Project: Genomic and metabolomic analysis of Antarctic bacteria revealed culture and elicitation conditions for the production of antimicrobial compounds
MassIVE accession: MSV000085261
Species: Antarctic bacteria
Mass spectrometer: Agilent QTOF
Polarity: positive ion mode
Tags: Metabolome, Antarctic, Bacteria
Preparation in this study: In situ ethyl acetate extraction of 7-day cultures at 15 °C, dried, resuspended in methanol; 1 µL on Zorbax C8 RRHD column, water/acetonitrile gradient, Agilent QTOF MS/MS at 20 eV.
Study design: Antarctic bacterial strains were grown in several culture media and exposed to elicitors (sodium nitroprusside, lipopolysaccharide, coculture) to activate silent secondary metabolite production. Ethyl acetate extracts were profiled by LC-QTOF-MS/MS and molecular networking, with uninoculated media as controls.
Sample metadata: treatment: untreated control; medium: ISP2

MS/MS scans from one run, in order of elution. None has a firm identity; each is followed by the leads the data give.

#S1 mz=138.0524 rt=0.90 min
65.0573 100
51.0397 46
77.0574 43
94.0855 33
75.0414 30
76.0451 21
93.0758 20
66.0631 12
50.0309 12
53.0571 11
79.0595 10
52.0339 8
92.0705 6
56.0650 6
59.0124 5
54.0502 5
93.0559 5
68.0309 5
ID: Fragments with one fitting formula: 59.0124 C2H3O2+. Formula: undetermined. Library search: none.

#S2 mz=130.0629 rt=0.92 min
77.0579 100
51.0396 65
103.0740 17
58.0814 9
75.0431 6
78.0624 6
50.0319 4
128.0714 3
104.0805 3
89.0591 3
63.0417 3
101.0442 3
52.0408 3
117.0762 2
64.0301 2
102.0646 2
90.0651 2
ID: Fragments with one fitting formula: 75.0431 C3H7O2+. Formula: undetermined. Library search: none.

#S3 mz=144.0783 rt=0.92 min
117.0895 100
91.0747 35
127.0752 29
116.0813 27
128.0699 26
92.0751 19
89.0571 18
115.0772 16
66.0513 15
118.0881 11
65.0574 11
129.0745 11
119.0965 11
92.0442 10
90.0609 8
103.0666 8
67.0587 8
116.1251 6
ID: Fragments with one fitting formula: 91.0747 C4H11O2+. Formula: undetermined. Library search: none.

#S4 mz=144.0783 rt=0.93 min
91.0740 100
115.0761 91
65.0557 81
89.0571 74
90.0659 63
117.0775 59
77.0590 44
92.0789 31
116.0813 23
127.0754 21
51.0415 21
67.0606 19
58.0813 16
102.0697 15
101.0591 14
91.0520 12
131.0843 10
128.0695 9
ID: Fragments with one fitting formula: 115.0761 C6H11O2+, 91.0740 C4H11O2+, 77.0590 C3H9O2+. Formula: undetermined. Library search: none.

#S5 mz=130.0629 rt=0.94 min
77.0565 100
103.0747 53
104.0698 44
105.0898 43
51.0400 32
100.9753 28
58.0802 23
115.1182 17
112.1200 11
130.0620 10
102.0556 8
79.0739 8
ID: Fragments with one fitting formula: 102.0556 C4H8NO2+. Formula: undetermined. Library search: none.

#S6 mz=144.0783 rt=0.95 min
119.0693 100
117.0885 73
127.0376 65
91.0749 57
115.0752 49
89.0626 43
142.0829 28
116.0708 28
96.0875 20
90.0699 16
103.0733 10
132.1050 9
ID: Fragments with one fitting formula: 116.0708 C5H10NO2+, 91.0749 C4H11O2+. Formula: undetermined. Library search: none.

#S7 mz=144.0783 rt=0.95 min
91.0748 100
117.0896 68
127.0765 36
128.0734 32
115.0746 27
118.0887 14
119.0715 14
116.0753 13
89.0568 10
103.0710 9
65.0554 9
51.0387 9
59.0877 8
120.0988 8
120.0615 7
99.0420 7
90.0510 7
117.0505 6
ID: Fragments with one fitting formula: 127.0765 C7H11O2+, 91.0748 C4H11O2+. Formula: undetermined. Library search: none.

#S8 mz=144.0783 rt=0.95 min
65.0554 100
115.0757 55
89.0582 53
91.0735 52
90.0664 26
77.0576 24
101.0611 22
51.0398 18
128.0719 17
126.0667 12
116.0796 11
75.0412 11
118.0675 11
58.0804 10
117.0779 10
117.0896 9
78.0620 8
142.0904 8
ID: Losses from the precursor: H2O to 126.0667. Fragments with one fitting formula: 89.0582 C4H9O2+. Possible markers: 89.0582 (polyethylene glycol unit). Formula: undetermined. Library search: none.

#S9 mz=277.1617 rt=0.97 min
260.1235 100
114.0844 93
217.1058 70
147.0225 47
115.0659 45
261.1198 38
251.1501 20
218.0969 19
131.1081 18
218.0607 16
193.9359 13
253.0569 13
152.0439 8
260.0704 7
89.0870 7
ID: Tentative composition C14H21N4O2+. A better scan would help confirm this.

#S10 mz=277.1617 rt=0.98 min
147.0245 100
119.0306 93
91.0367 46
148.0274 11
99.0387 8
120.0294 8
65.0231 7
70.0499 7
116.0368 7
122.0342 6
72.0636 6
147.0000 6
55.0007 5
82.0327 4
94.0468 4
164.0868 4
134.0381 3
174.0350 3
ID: Tentative composition C14H21N4O2+. A better scan would help confirm this. Much of the strong signal is not assigned to this ion.

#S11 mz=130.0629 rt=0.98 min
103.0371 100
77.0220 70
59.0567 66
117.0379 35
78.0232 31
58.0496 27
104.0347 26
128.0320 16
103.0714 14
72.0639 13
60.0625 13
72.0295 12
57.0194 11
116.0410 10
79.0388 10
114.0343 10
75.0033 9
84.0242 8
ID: Fragments with one fitting formula: 77.0220 C2H5O3+. Formula: undetermined. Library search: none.

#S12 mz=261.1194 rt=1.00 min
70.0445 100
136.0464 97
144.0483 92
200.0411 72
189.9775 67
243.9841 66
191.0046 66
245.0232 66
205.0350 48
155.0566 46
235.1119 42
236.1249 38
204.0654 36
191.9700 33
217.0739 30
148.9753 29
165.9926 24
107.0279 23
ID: Tentative composition C14H17N2O3+. A better scan would help confirm this.

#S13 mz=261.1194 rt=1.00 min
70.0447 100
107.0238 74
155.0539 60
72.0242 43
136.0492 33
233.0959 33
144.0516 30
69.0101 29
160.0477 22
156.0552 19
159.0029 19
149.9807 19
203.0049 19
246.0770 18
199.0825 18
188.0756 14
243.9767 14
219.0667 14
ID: The ion is C14H17N2O3+. A better scan would help confirm this. Much of the strong signal is not assigned to this ion.

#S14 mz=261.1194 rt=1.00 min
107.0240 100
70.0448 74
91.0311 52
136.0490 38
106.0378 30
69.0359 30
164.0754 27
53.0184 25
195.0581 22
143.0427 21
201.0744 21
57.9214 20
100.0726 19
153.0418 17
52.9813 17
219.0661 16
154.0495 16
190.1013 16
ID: Tentative composition C14H17N2O3+. A better scan would help confirm this. Much of the strong signal is not assigned to this ion.

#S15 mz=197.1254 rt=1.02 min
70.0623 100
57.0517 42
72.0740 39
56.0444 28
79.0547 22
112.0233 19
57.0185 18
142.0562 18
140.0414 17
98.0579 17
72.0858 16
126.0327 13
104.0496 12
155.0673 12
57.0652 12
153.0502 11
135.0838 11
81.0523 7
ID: Formula: undetermined. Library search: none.
